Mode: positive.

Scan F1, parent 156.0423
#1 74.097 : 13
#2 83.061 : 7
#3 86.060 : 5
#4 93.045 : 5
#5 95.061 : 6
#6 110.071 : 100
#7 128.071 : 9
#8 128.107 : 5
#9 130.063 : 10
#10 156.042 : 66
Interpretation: Tentative composition C5H11KNO2+. This ion alone may not settle the call. It comes off at 81 s.

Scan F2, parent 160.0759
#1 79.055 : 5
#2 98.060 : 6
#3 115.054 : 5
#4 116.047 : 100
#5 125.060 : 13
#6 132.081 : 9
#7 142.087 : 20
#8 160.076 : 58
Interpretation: Ion formula C10H10NO+; adduct and structure open. Much of the strong signal is not assigned to this ion. It comes off at 83 s.

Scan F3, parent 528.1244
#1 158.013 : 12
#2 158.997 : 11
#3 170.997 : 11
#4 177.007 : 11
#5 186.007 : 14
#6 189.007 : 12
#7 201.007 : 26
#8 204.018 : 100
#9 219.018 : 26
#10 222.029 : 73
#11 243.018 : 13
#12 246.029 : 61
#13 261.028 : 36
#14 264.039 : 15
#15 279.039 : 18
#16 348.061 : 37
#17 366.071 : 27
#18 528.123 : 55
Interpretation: Neutral losses: C6H10O5 to 366.071, C6H12O6 to 348.061, C12H20O10 to 204.018. Ranked ion formulas (unconfirmed): C20H28NNaO12P+ (100% of fragment height); C15H32NO15P2+ (100% of fragment height). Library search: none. It comes off at 83 s.

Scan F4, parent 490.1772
#1 84.045 : 50 (C4H6NO+)
#2 102.055 : 27 (C4H8NO2+)
#3 130.050 : 44 (C5H8NO3+)
#4 148.061 : 100 (C5H10NO4+)
#5 184.074 : 14 (C9H12O4+•)
#6 185.077 : 6
#7 264.040 : 7
Interpretation: Tentative composition C17H32NO15+. This ion alone may not settle the call. It comes off at 84 s.

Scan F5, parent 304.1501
#1 70.066 : 6 (C4H8N+)
#2 86.060 : 7 (C4H8NO+)
#3 102.055 : 5 (C4H8NO2+)
#4 114.055 : 37 (C5H8NO2+ from *CN1CCC1C(=O)O)
#5 124.076 : 4 (C7H10NO+)
#6 141.102 : 9 (C7H13N2O+)
#7 142.087 : 6 (C7H12NO2+)
#8 157.098 : 6 (C7H13N2O2+)
#9 185.092 : 100 (C8H13N2O3+)
#10 186.076 : 4 (C8H12NO4+ from *C(CCN1CCC1C(=O)O)C(=O)O)
#11 190.002 : 4
#12 196.108 : 4 (C9H14N3O2+)
#13 208.013 : 7
#14 240.135 : 4 (C11H18N3O3+)
#15 286.140 : 42 (C12H20N3O5+)
#16 304.150 : 7 (precursor)
Interpretation: Likely Nicotianamine, NC(CCNC(CCN1CCC1C(=O)O)C(=O)O)C(=O)O (C12H21N3O6, [M+H]+). Class: Carboxylic acids and derivatives. It comes off at 87 s.
Candidates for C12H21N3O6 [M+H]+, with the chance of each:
  Nicotianamine, NC(CCNC(CCN1CCC1C(=O)O)C(=O)O)C(=O)O, p=0.75
  not listed, p=0.25

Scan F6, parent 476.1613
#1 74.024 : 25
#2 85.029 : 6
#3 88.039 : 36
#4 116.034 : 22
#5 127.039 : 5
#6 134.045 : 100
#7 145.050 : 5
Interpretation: By mass alone: 116.034 C4H6NO3+, 88.039 C3H6NO2+, 85.029 C4H5O2+, 74.024 C2H4NO2+. Formula: undetermined. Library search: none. It comes off at 87 s.

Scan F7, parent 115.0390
#1 74.024 : 34
#2 85.029 : 6 (C4H5O2+)
#3 87.008 : 17 (C3H3O3+)
#4 87.044 : 100 (C4H7O2+)
#5 97.029 : 11 (C5H5O2+)
#6 115.039 : 90 (precursor)
Interpretation: Likely formula C5H6O3 ([M+H]+, ion C5H7O3+). It comes off at 87 s.
Candidates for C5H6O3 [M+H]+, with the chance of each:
  2,3-dihydro-1,4-dioxepin-5-one, O=C1C=COCCO1, p=0.13
  2H-pyran-4,5-diol, OC1=CCOC=C1O, p=0.03
  not listed, p=0.84

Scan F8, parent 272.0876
#1 110.071 : 100 (C5H8N3+)
#2 111.055 : 6 (C5H7N2O+)
#3 112.051 : 19 (C4H6N3O+)
#4 156.077 : 34 (C6H10N3O2+)
#5 172.953 : 5
#6 208.072 : 8 (C9H10N3O3+)
#7 226.083 : 26 (C9H12N3O4+)
#8 254.077 : 13 (C10H12N3O5+)
#9 272.088 : 26 (precursor)
Interpretation: Tentatively O=C(CC(O)C(=O)O)NC(Cc1cnc[nH]1)C(=O)O or a related isomer (C10H13N3O6, [M+H]+). Class: Carboxylic acids and derivatives. It comes off at 88 s.
Candidates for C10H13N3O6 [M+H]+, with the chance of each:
  O=C(CC(O)C(=O)O)NC(Cc1cnc[nH]1)C(=O)O, p=0.36
  O=C(O)CC(O)C(=O)NC(Cc1cnc[nH]1)C(=O)O (in silico), p=0.10
  not listed, p=0.54

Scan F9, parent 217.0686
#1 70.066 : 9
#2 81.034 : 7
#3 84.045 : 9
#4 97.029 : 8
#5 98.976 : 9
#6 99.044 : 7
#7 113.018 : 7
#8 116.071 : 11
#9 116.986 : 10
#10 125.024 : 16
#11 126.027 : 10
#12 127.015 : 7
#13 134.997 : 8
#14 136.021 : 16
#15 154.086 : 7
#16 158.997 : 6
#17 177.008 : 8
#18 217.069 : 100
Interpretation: By mass alone: 84.045 C4H6NO+, 81.034 C5H5O+, 70.066 C4H8N+. Possible markers: 84.045 (glutamate or glutamine fragment), 70.066 (proline immonium). Formula: undetermined. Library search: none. It comes off at 90 s.

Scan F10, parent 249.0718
#1 74.024 : 10 (C2H4NO2+)
#2 74.060 : 15 (C3H8NO+)
#3 84.045 : 12 (C4H6NO+)
#4 88.039 : 100 (C3H6NO2+)
#5 98.060 : 12 (C5H8NO+)
#6 116.034 : 12 (C4H6NO3+)
#7 120.066 : 25 (C4H10NO3+)
#8 124.040 : 20 (C6H6NO2+)
#9 134.045 : 54 (C4H8NO4+)
#10 143.045 : 10 (C5H7N2O3+)
#11 150.019 : 15 (C7H4NO3+)
#12 168.029 : 15 (C7H6NO4+)
#13 171.040 : 9 (C6H7N2O4+)
#14 185.057 : 13 (C7H9N2O4+)
#15 189.051 : 15 (C6H9N2O5+)
#16 214.035 : 22 (C8H8NO6+)
#17 231.062 : 8 (C8H11N2O6+)
#18 249.073 : 11 (precursor)
Interpretation: Tentatively Aspartyl-Aspartate, NC(CC(=O)O)C(=O)NC(CC(=O)O)C(=O)O or a related isomer (C8H12N2O7, [M+H]+). Class: Carboxylic acids and derivatives. It comes off at 90 s.
Candidates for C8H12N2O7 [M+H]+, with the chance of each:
  Aspartyl-Aspartate, NC(CC(=O)O)C(=O)NC(CC(=O)O)C(=O)O, p=0.59
  not listed, p=0.41

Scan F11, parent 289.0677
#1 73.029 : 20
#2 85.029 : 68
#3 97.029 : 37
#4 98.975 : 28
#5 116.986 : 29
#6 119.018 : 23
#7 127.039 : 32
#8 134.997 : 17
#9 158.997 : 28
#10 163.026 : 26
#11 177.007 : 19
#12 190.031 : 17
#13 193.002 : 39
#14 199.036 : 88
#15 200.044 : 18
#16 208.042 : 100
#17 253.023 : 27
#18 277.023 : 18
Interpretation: By mass alone: 85.029 C4H5O2+, 73.029 C3H5O2+. Formula: undetermined. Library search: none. It comes off at 93 s.

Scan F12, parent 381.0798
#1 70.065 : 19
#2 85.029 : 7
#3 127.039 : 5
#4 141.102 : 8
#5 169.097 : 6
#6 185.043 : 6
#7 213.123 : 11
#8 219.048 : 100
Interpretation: By mass alone: 127.039 C6H7O3+, 85.029 C4H5O2+, 70.065 C4H8N+. Possible markers: 70.065 (proline immonium). Formula: undetermined. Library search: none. It comes off at 93 s.

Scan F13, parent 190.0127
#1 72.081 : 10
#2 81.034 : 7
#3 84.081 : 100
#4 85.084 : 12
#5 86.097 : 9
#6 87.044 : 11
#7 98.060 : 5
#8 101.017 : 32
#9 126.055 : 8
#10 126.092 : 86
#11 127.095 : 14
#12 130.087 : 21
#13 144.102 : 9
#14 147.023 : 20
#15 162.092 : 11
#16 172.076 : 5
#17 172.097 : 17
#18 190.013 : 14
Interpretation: Tentative composition C5H5KN5O+. This ion alone may not settle the call. Much of the strong signal is not assigned to this ion. It comes off at 93 s.

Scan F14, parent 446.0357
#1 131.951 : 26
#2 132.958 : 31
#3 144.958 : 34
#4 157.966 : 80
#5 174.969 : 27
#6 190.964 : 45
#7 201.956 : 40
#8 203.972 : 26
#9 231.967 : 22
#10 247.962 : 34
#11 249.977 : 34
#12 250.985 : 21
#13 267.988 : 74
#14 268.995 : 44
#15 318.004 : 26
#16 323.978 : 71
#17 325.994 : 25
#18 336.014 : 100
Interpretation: Likely inorganic or metal-containing ion. It comes off at 95 s.

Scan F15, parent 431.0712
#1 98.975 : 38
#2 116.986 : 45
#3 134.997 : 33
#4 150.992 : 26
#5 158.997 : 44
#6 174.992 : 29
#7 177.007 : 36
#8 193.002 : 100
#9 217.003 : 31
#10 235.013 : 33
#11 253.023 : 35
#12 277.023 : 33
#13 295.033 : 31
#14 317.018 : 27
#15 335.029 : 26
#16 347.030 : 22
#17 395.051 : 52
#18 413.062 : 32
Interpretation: Neutral losses: H2O to 413.062, 2 H2O to 395.051. Formula: undetermined. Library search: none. It comes off at 95 s.

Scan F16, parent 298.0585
#1 71.013 : 15 (C3H3O2+)
#2 73.029 : 14 (C3H5O2+)
#3 85.029 : 17 (C4H5O2+)
#4 96.045 : 13 (C5H6NO+)
#5 97.029 : 30 (C5H5O2+)
#6 100.022 : 100 (C4H6NS+)
#7 105.001 : 13 (C3H5O2S+)
#8 122.027 : 92 (C3H8NO2S+)
#9 136.062 : 21
#10 146.027 : 85 (C5H8NO2S+)
#11 152.017 : 12 (C7H6NOS+)
#12 152.057 : 16
#13 164.038 : 23 (C5H10NO3S+)
#14 166.073 : 20
#15 187.030 : 52 (C7H9NO3S+•)
#16 208.042 : 13
#17 262.038 : 31 (C9H12NO6S+)
#18 298.059 : 27 (precursor)
Interpretation: Tentative composition C9H16NO8S+. It comes off at 96 s.
Candidates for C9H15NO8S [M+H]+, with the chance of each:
  O=C(O)C(CS)NC1OC(C(=O)O)C(O)C(O)C1O (in silico), p=0.08
  O=C(O)C(CS)NC(=O)C1OC(O)C(O)C(O)C1O (in silico), p=0.03
  not listed, p=0.89

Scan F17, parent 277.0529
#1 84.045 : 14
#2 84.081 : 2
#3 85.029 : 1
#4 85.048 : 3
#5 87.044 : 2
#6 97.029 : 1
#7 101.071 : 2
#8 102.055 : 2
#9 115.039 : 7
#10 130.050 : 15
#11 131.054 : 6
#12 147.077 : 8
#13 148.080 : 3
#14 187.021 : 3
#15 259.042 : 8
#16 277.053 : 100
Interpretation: Neutral losses: H2O to 259.042. By mass alone: 130.050 C5H8NO3+, 115.039 C5H7O3+, 102.055 C4H8NO2+, 87.044 C4H7O2+, 85.029 C4H5O2+, 84.045 C4H6NO+. Possible markers: 84.045 (glutamate or glutamine fragment). Formula: undetermined. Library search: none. It comes off at 96 s.

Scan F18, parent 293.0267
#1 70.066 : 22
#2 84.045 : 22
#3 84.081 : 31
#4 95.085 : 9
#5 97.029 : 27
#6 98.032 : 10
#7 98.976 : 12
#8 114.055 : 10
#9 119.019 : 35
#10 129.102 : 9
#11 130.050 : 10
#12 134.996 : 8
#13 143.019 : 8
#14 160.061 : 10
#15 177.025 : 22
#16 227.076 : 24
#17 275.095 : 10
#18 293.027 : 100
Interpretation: By mass alone: 130.050 C5H8NO3+, 114.055 C5H8NO2+, 84.081 C5H10N+, 84.045 C4H6NO+, 70.066 C4H8N+. Possible markers: 84.081 (lysine or pipecolate immonium), 84.045 (glutamate or glutamine fragment), 70.066 (proline immonium). Formula: undetermined. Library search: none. It comes off at 96 s.

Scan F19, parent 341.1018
#1 76.022 : 38 (C2H6NS+)
#2 85.029 : 26 (C4H5O2+)
#3 97.029 : 7 (C5H5O2+)
#4 100.022 : 100 (C4H6NS+)
#5 116.017 : 20 (C4H6NOS+)
#6 118.032 : 5 (C4H8NOS+)
#7 127.039 : 6 (C6H7O3+)
#8 142.032 : 7 (C6H8NOS+)
#9 144.012 : 11 (C5H6NO2S+)
#10 158.027 : 8 (C6H8NO2S+)
#11 162.022 : 43 (C5H8NO3S+)
#12 179.049 : 60 (C5H11N2O3S+)
#13 189.033 : 6 (C6H9N2O3S+)
#14 203.049 : 45 (C7H11N2O3S+)
#15 221.059 : 14 (C7H13N2O4S+)
#16 242.999 : 8
#17 257.059 : 10 (C10H13N2O4S+)
#18 341.102 : 10 (precursor)
Interpretation: Likely formula C11H20N2O8S ([M+H]+, ion C11H21N2O8S+). Class: Carboxylic acids and derivatives. It comes off at 97 s.

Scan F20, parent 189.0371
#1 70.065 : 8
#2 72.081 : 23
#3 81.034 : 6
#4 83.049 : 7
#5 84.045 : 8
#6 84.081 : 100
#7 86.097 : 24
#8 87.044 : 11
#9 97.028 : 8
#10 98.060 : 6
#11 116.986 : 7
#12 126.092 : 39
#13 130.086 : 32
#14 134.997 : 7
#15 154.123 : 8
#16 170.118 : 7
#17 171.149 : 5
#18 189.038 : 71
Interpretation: By mass alone: 87.044 C4H7O2+, 84.045 C4H6NO+. Formula: undetermined. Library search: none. It comes off at 98 s.

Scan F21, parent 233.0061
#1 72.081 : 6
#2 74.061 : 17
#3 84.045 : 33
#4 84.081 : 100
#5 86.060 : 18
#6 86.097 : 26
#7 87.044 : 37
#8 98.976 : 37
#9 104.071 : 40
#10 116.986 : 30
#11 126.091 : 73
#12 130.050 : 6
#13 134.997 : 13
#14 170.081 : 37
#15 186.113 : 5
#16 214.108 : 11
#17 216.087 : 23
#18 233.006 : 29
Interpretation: By mass alone: 84.045 C4H6NO+. Possible markers: 84.045 (glutamate or glutamine fragment). Formula: undetermined. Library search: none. It comes off at 100 s.

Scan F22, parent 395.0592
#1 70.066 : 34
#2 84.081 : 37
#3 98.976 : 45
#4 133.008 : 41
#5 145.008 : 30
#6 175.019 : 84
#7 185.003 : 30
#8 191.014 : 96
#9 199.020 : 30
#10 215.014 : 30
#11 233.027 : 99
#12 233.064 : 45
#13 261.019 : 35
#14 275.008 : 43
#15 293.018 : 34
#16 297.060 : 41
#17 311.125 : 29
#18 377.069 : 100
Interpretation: By mass alone: 84.081 C5H10N+, 70.066 C4H8N+. Possible markers: 84.081 (lysine or pipecolate immonium), 70.066 (proline immonium). Formula: undetermined. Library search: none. It comes off at 100 s.

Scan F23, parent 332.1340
#1 85.029 : 6 (C4H5O2+)
#2 106.065 : 4 (C7H8N+)
#3 108.081 : 100 (C7H10N+)
#4 124.076 : 9 (C7H10NO+)
#5 134.060 : 7 (C8H8NO+)
#6 136.076 : 15 (C8H10NO+)
#7 152.071 : 75 (C8H10NO2+)
#8 170.082 : 8 (C8H12NO3+)
#9 314.123 : 43 (C14H20NO7+)
#10 332.134 : 51 (precursor)
Interpretation: Tentatively Pyridoxine + O-Hex, Cc1ncc(COC2OC(CO)C(O)C(O)C2O)c(CO)c1O or a related isomer (C14H21NO8, [M+H]+). Class: Pyridines and derivatives. It comes off at 101 s.
Candidates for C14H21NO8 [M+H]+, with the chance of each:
  Pyridoxine + O-Hex, Cc1ncc(COC2OC(CO)C(O)C(O)C2O)c(CO)c1O, p=0.24
  Cc1ncc(COCC2OC(O)C(O)C(O)C2O)c(CO)c1O, p=0.06
  Cc1ncc(COC2(CO)OC(CO)C(O)C2O)c(CO)c1O, p=0.04
  not listed, p=0.66

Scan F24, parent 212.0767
#1 71.013 : 31 (C3H3O2+)
#2 73.029 : 27 (C3H5O2+)
#3 81.034 : 16 (C5H5O+)
#4 83.049 : 16 (C5H7O+)
#5 85.029 : 39 (C4H5O2+)
#6 86.060 : 27
#7 87.044 : 14 (C4H7O2+)
#8 97.029 : 100 (C5H5O2+)
#9 98.060 : 37
#10 111.044 : 38
#11 124.076 : 18
#12 127.039 : 19
#13 136.076 : 20
#14 138.092 : 18
#15 152.071 : 35
#16 166.087 : 31
#17 184.098 : 17
#18 194.081 : 40
Interpretation: Tentative composition C6H14NO7+. It comes off at 101 s.

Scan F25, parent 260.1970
#1 72.081 : 38 (C4H10N+)
#2 84.045 : 5 (C4H6NO+)
#3 84.081 : 100 (C5H10N+)
#4 86.097 : 17 (C5H12N+)
#5 97.028 : 4 (C5H5O2+)
#6 112.037 : 6
#7 129.102 : 38 (C6H13N2O+)
#8 130.050 : 9 (C5H8NO3+)
#9 130.086 : 7 (C6H12NO2+)
#10 144.102 : 67 (C7H14NO2+)
#11 147.077 : 9 (C5H11N2O3+)
#12 147.113 : 8 (C6H15N2O2+)
#13 161.129 : 58 (C7H17N2O2+)
#14 171.027 : 5
#15 212.056 : 6
#16 242.064 : 5
#17 243.170 : 6 (C12H23N2O3+)
#18 260.197 : 50 (precursor)
Interpretation: Tentatively H-Lys-Leu-OH, CC(C)CC(NC(=O)C(N)CCCCN)C(=O)O or a related isomer (C12H25N3O3, [M+H]+). Class: Carboxylic acids and derivatives. It comes off at 101 s.

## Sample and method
Organism or sample type: Solanum lycopersicum
Mass spectrometer: Q Exactive
Method: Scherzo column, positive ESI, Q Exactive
Extract: methanol-water (1:1)
Material: Mesocarp
Dataset: Tomato Endophyte Positive Mode
Repository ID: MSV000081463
